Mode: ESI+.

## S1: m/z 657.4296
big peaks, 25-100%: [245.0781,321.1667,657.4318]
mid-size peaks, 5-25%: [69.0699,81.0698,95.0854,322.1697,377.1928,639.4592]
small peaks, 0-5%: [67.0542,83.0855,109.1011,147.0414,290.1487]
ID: Small ions: 95.0854 C7H11+, 81.0698 C6H9+, 69.0699 C5H9+. No confident formula. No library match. It comes off at 9.2 min.

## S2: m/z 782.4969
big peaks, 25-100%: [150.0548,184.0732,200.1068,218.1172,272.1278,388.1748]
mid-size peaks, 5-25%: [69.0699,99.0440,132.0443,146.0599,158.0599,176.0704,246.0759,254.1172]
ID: Small ions: 99.0440 C5H7O2+, 69.0699 C5H9+. No confident formula. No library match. It comes off at 9.3 min.

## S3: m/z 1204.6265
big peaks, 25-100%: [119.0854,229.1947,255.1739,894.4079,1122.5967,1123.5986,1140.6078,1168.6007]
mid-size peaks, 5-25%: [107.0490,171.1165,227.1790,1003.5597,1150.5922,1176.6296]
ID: Neutral losses: CO to 1176.6296, 3 H2O to 1150.5922. Small ions: 171.1165 C13H15+, 119.0854 C9H11+, 107.0490 C7H7O+. No confident formula. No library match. It comes off at 9.3 min.

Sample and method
Organism or sample type: Alternaria
Mass spectrometer: Q Exactive
Material: fungal culture extract
Method: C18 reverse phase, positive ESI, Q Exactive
Time: 3 weeks
Extract: ethyl acetate
Title: Chemical and Genetic Fungal Diversity
MassIVE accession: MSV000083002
